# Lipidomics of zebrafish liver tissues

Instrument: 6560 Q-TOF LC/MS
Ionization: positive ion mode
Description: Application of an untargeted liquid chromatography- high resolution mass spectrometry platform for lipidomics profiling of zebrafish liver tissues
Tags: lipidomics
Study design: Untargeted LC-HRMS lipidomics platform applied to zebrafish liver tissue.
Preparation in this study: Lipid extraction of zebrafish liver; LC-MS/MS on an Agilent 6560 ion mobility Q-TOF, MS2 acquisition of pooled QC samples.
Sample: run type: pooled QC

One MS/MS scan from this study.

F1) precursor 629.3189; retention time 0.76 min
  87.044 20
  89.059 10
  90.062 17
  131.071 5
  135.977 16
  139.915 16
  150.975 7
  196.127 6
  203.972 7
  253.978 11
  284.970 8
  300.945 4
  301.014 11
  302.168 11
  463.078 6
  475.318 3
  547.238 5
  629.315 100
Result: Low-mass fragments fit 131.071 C6H11O3+, 89.059 C4H9O2+, 87.044 C4H7O2+.
